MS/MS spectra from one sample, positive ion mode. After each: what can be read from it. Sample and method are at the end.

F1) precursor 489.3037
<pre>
95.0843 5 <C7H11+>
133.0836 7 <C6H13O3+>
149.1340 7
177.1074 5
188.1032 5
210.1144 5
211.2014 7
233.2256 7 <C17H29+>
255.2300 69 <C16H31O2+>
256.2324 14
353.2680 4 <C21H37O4+ (C4H8O5 lost)>
413.2895 8 <C23H41O6+ (C2H4O3 lost)>
487.3600 32
489.3050 100 <precursor>
</pre>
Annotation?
Best ion formula, uncertain: C25H45O9+. This spectrum alone may not be enough to confirm it. tR 6.8 min.

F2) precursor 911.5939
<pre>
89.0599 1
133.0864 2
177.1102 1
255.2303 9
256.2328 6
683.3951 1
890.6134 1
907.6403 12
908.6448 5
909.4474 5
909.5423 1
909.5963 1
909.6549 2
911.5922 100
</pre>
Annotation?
Best ion formula, uncertain: C44H88NaO17+. tR 6.8 min.

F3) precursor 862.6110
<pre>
89.0581 6 <C4H9O2+>
133.0855 8 <C6H13O3+>
255.2303 100 <C16H31O2+>
256.2335 17
862.6124 49 <precursor>
</pre>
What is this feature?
[M+NH4]+ of C42H84O16; probably CCCCCCCCCCCCCC(=O)OCCOCCOCCOCCOCCOCCOCCOCCOCCOCCOCCOCCOCCOCCO or a near isomer. Likely class: Fatty Acyls. tR 6.8 min.
Possible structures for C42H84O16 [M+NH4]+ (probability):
- CCCCCCCCCCCCCC(=O)OCCOCCOCCOCCOCCOCCOCCOCCOCCOCCOCCOCCOCCOCCO, p=78%
- something else, p=22%

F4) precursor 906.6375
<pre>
89.0583 9 <C4H9O2+>
133.0840 11 <C6H13O3+>
177.1116 4 <C8H17O4+>
255.2305 100 <C16H31O2+>
256.2344 16
906.6357 57 <precursor>
</pre>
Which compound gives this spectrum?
[M+NH4]+ of C44H88O17; probably CCCCCCCCCCCCCC(=O)OCCOCCOCCOCCOCCOCCOCCOCCOCCOCCOCCOCCOCCOCCOCCO or a near isomer. tR 6.8 min.
Possible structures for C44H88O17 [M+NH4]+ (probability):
- CCCCCCCCCCCCCC(=O)OCCOCCOCCOCCOCCOCCOCCOCCOCCOCCOCCOCCOCCOCCOCCO, p=77%
- something else, p=23%

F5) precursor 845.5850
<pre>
89.0593 5 <C4H9O2+>
133.0850 8 <C6H13O3+>
177.1111 5 <C8H17O4+>
221.1369 3
255.2304 100 <C16H31O2+>
256.2337 12
265.1629 3
387.3116 4
841.4337 5
841.5158 3
842.5209 4
843.5469 4
845.5844 20 <precursor>
</pre>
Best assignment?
Tentatively CCCCCCCCCCCCCC(=O)OCCOCCOCCOCCOCCOCCOCCOCCOCCOCCOCCOCCOCCOCCO or a related isomer (C42H84O16, [M+H]+). tR 6.8 min.
Possible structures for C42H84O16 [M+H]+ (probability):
- CCCCCCCCCCCCCC(=O)OCCOCCOCCOCCOCCOCCOCCOCCOCCOCCOCCOCCOCCOCCO, p=60%
- something else, p=40%

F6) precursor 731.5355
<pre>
89.0584 6
133.0840 7
255.2305 100 <C16H31O2+>
256.2337 17
713.5059 12
714.5066 4
731.5367 30 <precursor>
</pre>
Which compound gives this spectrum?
Best ion formula, uncertain: C42H76NaO8+. This ion alone may not settle the call. tR 6.9 min.

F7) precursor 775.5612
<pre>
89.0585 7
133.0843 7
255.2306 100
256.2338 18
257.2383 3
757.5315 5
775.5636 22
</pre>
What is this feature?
Best ion formula, uncertain: C39H81O14+. The selected precursor is its M+2 isotope peak. tR 6.9 min.

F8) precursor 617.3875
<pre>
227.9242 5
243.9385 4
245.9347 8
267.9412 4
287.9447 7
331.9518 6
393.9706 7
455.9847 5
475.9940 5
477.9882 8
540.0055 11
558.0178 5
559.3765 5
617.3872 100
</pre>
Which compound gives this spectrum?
Best ion formula, uncertain: C30H58NaO11+. A better scan would help confirm this. tR 6.9 min.

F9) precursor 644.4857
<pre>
89.0579 3
133.0837 4
255.2305 100 <C16H31O2+>
256.2337 19
625.4514 12
626.4563 4
642.4794 45
644.4823 3
</pre>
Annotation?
Best ion formula, uncertain: C34H71KNO7+. This ion alone may not settle the call. tR 6.9 min.

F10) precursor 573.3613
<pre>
87.0433 1 <C4H7O2+>
89.0595 2 <C4H9O2+>
133.0853 1 <C6H13O3+>
137.1302 1
147.1186 1
255.2278 1 <C16H31O2+>
259.2406 2 <C19H31+>
363.1644 4 <C16H27O9+>
515.3643 1
516.3558 1
529.3327 1
570.4170 1
570.4522 2
573.3619 100 <precursor>
</pre>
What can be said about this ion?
Ion C28H54NaO10+, likely [M+Na]+ of C28H54O10; structure open. A better scan would help confirm this. tR 7.0 min.
Possible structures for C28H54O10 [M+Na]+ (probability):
- CCCCCCCCCCCCCC(=O)OCCOCCOCCOCCOCCOCCOCC(=O)O (in silico), p=19%
- something else, p=81%

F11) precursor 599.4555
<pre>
89.0574 3
255.2304 100 <C16H31O2+>
256.2338 15
581.4255 12
582.4262 4
599.4569 10 <precursor>
</pre>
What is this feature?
Best ion formula, uncertain: C40H59N2O2+. This spectrum alone may not be enough to confirm it. tR 7.0 min.
Possible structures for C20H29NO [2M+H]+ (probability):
- 2-Undecyl-4(1H)-quinolinone, CCCCCCCCCCCc1cc(=O)c2ccccc2[nH]1, p=30%
- something else, p=70%

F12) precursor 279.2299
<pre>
81.0681 23 <C6H9+ (C12H22O2 lost)>
83.0834 3 <C6H11+ (C12H20O2 lost)>
95.0838 23 <C7H11+ (C11H20O2 lost)>
97.1000 3 <C7H13+ (C11H18O2 lost)>
109.0996 21 <C8H13+ (C10H18O2 lost)>
123.1148 24 <C9H15+ (C9H16O2 lost)>
137.1303 11 <C10H17+ (C8H14O2 lost)>
151.1474 4 <C11H19+ (C7H12O2 lost)>
195.1387 4
209.1523 3 <C13H21O2+ (C5H10 lost)>
223.1702 5
243.2068 5 <C18H27+ (2 H2O lost)>
261.2202 8 <C18H29O+ (H2O lost)>
279.2302 100 <precursor>
</pre>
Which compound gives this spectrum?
Likely the lipid FA 18:3 (C18H30O2, [M+H]+). tR 7.0 min.

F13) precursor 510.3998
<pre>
255.2304 100 <C16H31O2+>
256.2332 16
493.3727 15 <C26H53O8+ (NH3 lost)>
494.3754 5
510.3994 9 <precursor>
</pre>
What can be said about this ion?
Tentatively CCCCCCCCCCCCCC(=O)OCCOCCOCCOCCOCCOCCO or a related isomer (C26H52O8, [M+NH4]+). tR 7.0 min.
Possible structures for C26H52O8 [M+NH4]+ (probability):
- CCCCCCCCCCCCCC(=O)OCCOCCOCCOCCOCCOCCO, p=60%
- something else, p=40%

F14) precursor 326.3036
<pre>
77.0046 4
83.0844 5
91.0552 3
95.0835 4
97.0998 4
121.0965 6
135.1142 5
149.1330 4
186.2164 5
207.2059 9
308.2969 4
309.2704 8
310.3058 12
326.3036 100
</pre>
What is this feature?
Ion C20H40NO2+, likely [M+H]+ of C20H39NO2; structure open. tR 7.0 min.

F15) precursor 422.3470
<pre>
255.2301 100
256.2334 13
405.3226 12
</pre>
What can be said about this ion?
Ion formula C22H48NO6+; adduct and structure open. Some main peaks are unassigned, so the spectrum may be mixed. tR 7.0 min.

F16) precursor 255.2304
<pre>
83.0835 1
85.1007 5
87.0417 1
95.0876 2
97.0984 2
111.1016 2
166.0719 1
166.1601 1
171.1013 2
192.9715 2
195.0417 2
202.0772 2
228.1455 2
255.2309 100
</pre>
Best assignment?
Best ion formula, uncertain: C16H31O2+. tR 7.0 min.

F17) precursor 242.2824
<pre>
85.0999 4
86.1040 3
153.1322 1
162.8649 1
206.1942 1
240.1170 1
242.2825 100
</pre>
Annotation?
Ion formula C16H36N+; adduct and structure open. tR 7.0 min.

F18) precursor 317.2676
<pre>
95.0850 4 <C7H11+>
212.2085 5
239.2392 3
255.2280 100 <C16H31O2+ (C2H6O2 lost)>
256.2340 18
268.2955 6
280.3011 3
298.3082 11
299.3056 6
</pre>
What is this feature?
[M+H]+ of C18H36O4; probably 2-(2-hydroxyethoxy)ethyl tetradecanoate, CCCCCCCCCCCCCC(=O)OCCOCCO or a near isomer. Likely class: Fatty Acyls. A better scan would help confirm this. tR 7.1 min.
Possible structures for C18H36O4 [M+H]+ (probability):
- 2-(2-hydroxyethoxy)ethyl tetradecanoate, CCCCCCCCCCCCCC(=O)OCCOCCO, p=70%
- something else, p=30%

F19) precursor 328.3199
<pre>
86.0947 8 <C5H12N+>
87.0965 2
104.1052 54 <C5H14NO+>
105.1088 4
242.2454 3 <C15H32NO+ (C5H10O lost)>
310.3119 3
311.2912 2
326.3770 4
328.3194 100 <precursor>
</pre>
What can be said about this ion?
Best ion formula, uncertain: C20H42NO2+. tR 7.1 min.

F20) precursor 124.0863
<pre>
83.0602 4 <C4H7N2+ (C2H3N lost)>
84.0437 3
124.0855 100 <precursor>
</pre>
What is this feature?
Ion formula C6H10N3+; adduct and structure open. A better scan would help confirm this. tR 7.1 min.

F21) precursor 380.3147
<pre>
100.0742 9 <C5H10NO+>
109.0979 10
118.0846 100 <C5H12NO2+>
119.0846 6 <C9H11+>
123.1226 10
133.0991 7 <C10H13+>
245.2228 6 <C18H29+ (C5H13NO3 lost)>
263.2339 13 <C18H31O+ (C5H11NO2 lost)>
264.2379 6
334.3070 25 <C22H40NO+ (CH2O2 lost)>
335.3300 6
360.3065 6
378.3293 7
380.3171 43 <precursor>
</pre>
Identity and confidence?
Tentatively the lipid FA 18:2 amide of valine (C23H41NO3, [M+H]+). tR 7.1 min.

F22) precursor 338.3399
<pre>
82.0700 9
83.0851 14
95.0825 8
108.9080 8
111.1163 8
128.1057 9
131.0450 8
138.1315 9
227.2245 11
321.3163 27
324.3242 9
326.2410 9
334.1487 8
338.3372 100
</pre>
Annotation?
Best ion formula, uncertain: C22H44NO+. tR 7.1 min.

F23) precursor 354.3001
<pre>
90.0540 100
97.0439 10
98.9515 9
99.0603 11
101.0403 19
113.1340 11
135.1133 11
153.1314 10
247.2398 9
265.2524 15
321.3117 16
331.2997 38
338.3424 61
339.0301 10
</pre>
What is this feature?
Low-mass fragments fit 90.0540 C3H8NO2+. No formula scored well. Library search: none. tR 7.1 min.

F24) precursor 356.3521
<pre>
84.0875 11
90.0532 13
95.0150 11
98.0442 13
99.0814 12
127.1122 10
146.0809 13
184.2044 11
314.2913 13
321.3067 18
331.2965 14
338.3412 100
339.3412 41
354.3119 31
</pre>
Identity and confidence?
Best ion formula, uncertain: C22H46NO2+. tR 7.2 min.

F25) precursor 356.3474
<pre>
86.0952 15 <C5H12N+>
97.0632 12 <C6H9O+>
97.0991 12 <C7H13+>
117.0756 14
131.0925 13
132.0983 14
149.1310 20 <C11H17+>
254.2373 11
313.2828 22
317.8792 10
331.2986 38
332.3001 27
338.3394 100 <C22H44NO+ (H2O lost)>
339.3423 13
</pre>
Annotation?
Ion C22H46NO2+, likely [M+H]+ of C22H45NO2; structure open. A better scan would help confirm this. tR 7.2 min.

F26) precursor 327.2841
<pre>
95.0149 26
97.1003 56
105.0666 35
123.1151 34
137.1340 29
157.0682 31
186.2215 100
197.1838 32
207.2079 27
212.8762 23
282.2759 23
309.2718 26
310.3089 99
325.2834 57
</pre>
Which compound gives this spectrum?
Neutral losses: H2O to 309.2718. Low-mass fragments fit 97.1003 C7H13+. No formula scored well. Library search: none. tR 7.2 min.

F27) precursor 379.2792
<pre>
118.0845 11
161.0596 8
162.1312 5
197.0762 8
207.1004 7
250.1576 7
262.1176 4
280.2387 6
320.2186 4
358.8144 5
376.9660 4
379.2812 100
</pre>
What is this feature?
Best ion formula, uncertain: C23H39O4+. A better scan would help confirm this. tR 7.3 min.

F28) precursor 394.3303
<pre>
86.0947 55 <C5H12N+>
87.0979 4
132.1001 100 <C6H14NO2+>
133.1032 9
245.2221 5 <C18H29+ (C6H15NO3 lost)>
263.2367 4 <C18H31O+ (C6H13NO2 lost)>
348.3237 10 <C23H42NO+ (CH2O2 lost)>
394.3303 27 <precursor>
</pre>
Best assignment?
Tentatively the lipid FA 18:2 amide of leucine (C24H43NO3, [M+H]+). tR 7.3 min.

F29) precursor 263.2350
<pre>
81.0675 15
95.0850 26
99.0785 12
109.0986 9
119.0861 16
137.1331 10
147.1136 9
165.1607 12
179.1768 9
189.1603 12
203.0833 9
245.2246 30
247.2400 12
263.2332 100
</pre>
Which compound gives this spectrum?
Ion formula C18H31O+; adduct and structure open. A better scan would help confirm this. tR 7.3 min.

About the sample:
Sample origin: Homo sapiens
Instrument: maXis impact HD
Sample: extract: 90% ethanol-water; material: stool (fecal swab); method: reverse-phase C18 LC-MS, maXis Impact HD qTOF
Title: American Gut Phase 1 - Metabolomics
Accession: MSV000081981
